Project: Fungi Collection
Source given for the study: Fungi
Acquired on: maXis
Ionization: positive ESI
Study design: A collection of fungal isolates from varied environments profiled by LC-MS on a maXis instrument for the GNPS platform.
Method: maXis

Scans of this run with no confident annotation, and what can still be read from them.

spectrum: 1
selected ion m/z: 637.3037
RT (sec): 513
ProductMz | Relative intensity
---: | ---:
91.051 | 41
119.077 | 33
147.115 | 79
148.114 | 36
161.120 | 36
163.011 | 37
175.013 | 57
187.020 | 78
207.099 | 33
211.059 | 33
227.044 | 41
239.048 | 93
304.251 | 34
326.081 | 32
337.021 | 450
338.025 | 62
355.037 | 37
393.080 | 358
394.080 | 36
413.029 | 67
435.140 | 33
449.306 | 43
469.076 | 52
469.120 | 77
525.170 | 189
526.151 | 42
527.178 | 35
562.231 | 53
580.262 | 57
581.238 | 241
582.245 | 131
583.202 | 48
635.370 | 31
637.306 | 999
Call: Mass differences fit C4H8 to 581.238. Best ion formula, uncertain: C23H46N6NaO13+.
Candidates for C23H46N6O13 [M+Na]+, with the chance of each: 0.22 Neomycin, NCC1OC(OC2C(CO)OC(OC3C(O)C(N)CC(N)C3OC3OC(CN)C(O)C(O)C3N)C2O)C(N)C(O)C1O | 0.78 none of these

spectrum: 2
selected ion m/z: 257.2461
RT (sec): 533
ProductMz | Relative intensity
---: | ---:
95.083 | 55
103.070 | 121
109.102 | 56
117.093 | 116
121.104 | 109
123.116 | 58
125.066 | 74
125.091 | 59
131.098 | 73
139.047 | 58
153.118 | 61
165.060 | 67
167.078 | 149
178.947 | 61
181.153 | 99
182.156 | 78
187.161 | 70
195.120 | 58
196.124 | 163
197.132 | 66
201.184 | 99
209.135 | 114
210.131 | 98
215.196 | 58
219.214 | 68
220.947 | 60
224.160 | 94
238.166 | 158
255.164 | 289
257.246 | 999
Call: Mass differences fit C4H8 to 201.184.

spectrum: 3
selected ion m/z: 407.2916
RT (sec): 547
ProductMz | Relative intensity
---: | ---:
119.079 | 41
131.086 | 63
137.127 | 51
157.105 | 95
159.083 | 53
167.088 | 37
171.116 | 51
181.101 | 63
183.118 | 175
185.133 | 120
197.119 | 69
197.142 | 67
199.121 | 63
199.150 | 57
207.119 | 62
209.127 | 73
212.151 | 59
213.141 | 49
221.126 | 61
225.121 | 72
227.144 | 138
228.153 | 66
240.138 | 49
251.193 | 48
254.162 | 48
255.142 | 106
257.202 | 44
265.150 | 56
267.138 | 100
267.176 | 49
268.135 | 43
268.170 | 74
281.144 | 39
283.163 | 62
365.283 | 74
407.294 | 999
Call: Mass differences fit C2H2O to 365.283. Fragments with one fitting formula: 131.086 C10H11+.

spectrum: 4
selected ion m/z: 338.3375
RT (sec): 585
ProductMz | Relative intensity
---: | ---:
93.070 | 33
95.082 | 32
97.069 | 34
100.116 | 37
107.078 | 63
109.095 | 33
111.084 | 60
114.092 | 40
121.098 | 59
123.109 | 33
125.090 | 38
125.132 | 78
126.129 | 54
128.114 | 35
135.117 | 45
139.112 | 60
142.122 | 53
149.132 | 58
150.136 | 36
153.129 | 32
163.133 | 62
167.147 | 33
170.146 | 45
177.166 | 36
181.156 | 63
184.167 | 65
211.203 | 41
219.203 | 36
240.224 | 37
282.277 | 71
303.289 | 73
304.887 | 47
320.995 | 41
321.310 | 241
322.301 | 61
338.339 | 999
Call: Mass differences fit NH3 to 321.310, C4H8 to 282.277. Best ion formula, uncertain: C22H44NO+. A better scan would help confirm this.

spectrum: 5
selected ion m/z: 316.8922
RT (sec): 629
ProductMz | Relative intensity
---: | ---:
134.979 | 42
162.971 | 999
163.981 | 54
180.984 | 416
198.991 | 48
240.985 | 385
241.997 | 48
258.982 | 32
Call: Likely inorganic or metal-containing ion.

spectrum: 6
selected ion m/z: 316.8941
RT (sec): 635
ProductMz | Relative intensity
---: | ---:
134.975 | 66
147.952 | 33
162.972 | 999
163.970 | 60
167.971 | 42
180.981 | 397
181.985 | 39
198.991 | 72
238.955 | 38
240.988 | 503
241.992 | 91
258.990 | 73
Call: Likely inorganic or metal-containing ion.

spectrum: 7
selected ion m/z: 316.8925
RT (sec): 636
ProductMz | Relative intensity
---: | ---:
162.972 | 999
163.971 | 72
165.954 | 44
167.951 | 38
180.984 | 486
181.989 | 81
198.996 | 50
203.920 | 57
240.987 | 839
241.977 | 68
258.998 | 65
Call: Likely inorganic or metal-containing ion.
